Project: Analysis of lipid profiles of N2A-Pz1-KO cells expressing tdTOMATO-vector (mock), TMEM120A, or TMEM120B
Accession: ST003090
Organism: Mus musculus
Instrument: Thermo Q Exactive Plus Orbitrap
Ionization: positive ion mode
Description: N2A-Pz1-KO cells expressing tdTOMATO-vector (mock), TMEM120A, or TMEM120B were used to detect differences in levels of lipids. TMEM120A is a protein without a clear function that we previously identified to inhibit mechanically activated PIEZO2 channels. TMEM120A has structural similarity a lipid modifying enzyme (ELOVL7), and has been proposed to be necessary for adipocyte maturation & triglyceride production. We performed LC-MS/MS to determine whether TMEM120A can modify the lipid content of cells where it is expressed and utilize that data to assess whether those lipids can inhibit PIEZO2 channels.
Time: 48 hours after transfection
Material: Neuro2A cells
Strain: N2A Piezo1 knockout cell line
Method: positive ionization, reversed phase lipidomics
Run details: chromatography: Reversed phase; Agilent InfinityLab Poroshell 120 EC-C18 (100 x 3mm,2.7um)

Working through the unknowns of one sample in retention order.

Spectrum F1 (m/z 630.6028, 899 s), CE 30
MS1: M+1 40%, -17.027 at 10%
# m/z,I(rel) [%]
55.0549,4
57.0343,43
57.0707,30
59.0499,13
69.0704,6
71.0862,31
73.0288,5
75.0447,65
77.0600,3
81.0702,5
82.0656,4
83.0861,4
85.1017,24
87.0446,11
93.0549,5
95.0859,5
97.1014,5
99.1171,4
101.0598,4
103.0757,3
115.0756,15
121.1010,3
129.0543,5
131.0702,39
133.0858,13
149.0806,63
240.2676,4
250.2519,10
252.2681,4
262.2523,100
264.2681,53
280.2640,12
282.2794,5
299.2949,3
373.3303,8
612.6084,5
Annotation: Low-mass fragments fit 133.0858 C6H13O3+, 131.0702 C6H11O3+, 115.0756 C6H11O2+, 93.0549 C3H9O3+, 87.0446 C4H7O2+, 85.1017 C6H13+, 81.0702 C6H9+, 75.0447 C3H7O2+, 71.0862 C5H11+, 69.0704 C5H9+.

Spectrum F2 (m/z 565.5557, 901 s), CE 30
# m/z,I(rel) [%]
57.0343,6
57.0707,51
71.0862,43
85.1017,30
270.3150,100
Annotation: Ion C37H73O3+, likely [M+H-H2O]+ of C37H74O4; structure open. Class: Glycerolipids. This ion alone may not settle the call. (p = 0.81) The spectrum may be mixed.
Peak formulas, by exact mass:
85.1017 C6H13+
71.0862 C5H11+
57.0707 C4H9+
57.0343 C3H5O+

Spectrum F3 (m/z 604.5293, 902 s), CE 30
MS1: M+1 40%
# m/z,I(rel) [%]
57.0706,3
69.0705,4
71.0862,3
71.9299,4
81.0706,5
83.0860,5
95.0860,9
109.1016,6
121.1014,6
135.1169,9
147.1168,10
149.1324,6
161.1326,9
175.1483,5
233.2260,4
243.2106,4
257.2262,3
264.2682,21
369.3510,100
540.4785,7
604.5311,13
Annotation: The ion is C38H70NO4+.

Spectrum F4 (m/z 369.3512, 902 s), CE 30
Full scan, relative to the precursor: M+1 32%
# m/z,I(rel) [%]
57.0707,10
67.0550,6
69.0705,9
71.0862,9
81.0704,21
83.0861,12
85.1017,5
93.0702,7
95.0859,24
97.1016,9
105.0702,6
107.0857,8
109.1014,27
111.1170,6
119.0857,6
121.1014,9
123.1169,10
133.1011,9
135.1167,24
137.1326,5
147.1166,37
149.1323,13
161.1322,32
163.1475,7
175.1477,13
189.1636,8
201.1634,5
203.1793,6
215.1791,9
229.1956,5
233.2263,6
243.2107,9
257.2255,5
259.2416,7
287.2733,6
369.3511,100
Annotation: Tentatively 5-beta-cholestan-3-beta,6-beta-diol, CC(C)CCCC(C)C1CCC2C3CC(O)C4CC(O)CCC4(C)C3CCC12C or a related isomer (C27H48O2, [M+H-2H2O]+). Class: Steroids and steroid derivatives. (p = 0.68).
Candidates, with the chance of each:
Cholesterol, CC(C)CCCC(C)C1CCC2C3CC=C4CC(O)CCC4(C)C3CCC12C as [M+H-H2O]+ 0.30
5-beta-cholestan-3-beta,6-beta-diol, CC(C)CCCC(C)C1CCC2C3CC(O)C4CC(O)CCC4(C)C3CCC12C as [M+H-2H2O]+ 0.05
something else 0.65
Peak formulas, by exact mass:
369.3511 precursor
287.2733 C21H35+
243.2107 C18H27+
233.2263 C17H29+
229.1956 C17H25+
215.1791 C16H23+
203.1793 C15H23+
201.1634 C15H21+
189.1636 C14H21+
175.1477 C13H19+
161.1322 C12H17+
149.1323 C11H17+
147.1166 C11H15+
137.1326 C10H17+
135.1167 C10H15+
133.1011 C10H13+
123.1169 C9H15+
121.1014 C9H13+
119.0857 C9H11+
111.1170 C8H15+
109.1014 C8H13+
107.0857 C8H11+
105.0702 C8H9+
97.1016 C7H13+
95.0859 C7H11+
93.0702 C7H9+
85.1017 C6H13+
83.0861 C6H11+
81.0704 C6H9+
71.0862 C5H11+
69.0705 C5H9+
67.0550 C5H7+
57.0707 C4H9+

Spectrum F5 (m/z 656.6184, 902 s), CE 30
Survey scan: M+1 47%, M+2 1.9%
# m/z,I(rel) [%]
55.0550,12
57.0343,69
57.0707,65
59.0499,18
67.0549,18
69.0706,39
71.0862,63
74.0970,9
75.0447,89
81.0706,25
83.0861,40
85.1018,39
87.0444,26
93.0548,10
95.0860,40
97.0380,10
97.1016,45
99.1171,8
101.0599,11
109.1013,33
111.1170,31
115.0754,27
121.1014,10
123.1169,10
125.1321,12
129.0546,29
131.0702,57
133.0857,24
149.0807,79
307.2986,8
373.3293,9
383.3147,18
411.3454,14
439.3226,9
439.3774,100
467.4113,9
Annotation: Best ion formula, uncertain: C40H82NO5+. The call may need more than this one scan. (p = 0.73).
Peak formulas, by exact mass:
149.0807 C6H13O4+
131.0702 C6H11O3+
129.0546 C6H9O3+
125.1321 C9H17+
123.1169 C9H15+
121.1014 C9H13+
115.0754 C6H11O2+
111.1170 C8H15+
109.1013 C8H13+
101.0599 C5H9O2+
99.1171 C7H15+
97.1016 C7H13+
95.0860 C7H11+
93.0548 C3H9O3+
87.0444 C4H7O2+
85.1018 C6H13+
83.0861 C6H11+
81.0706 C6H9+
75.0447 C3H7O2+
74.0970 C4H12N+
71.0862 C5H11+
69.0706 C5H9+
67.0549 C5H7+
59.0499 C3H7O+
57.0707 C4H9+
57.0343 C3H5O+
55.0550 C4H7+

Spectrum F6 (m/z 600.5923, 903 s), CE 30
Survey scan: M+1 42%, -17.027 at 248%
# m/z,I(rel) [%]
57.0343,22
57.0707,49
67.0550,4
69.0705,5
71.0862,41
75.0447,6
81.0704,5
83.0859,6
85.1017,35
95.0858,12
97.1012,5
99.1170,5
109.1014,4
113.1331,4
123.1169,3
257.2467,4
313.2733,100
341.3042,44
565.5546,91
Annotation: The ion is C37H78NO4+.

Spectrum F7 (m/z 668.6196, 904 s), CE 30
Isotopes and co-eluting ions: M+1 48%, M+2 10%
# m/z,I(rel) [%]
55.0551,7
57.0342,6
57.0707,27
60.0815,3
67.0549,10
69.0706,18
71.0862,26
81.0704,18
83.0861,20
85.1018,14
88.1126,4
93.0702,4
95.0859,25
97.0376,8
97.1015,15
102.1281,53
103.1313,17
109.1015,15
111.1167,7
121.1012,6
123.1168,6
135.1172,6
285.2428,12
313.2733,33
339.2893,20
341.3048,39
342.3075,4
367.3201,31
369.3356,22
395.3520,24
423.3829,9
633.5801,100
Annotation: The ion is C41H82NO5+. Class: Glycerolipids. (p = 1.00).
Peak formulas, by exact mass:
395.3520 C25H47O3+
339.2893 C21H39O3+
285.2428 C17H33O3+
135.1172 C10H15+
123.1168 C9H15+
121.1012 C9H13+
111.1167 C8H15+
109.1015 C8H13+
97.1015 C7H13+
95.0859 C7H11+
85.1018 C6H13+
83.0861 C6H11+
81.0704 C6H9+
71.0862 C5H11+
69.0706 C5H9+
67.0549 C5H7+
57.0707 C4H9+
57.0342 C3H5O+
55.0551 C4H7+

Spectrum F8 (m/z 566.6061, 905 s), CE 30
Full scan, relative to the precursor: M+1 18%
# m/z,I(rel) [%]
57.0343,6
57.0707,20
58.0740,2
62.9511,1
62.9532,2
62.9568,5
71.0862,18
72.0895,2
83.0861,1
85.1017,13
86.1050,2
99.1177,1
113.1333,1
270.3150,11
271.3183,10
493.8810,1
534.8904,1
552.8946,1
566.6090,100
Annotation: Ion C37H77N2O+, likely [M+H]+ of C37H76N2O; structure open. What was isolated is the M+1 isotope of that ion. (p = 0.91)
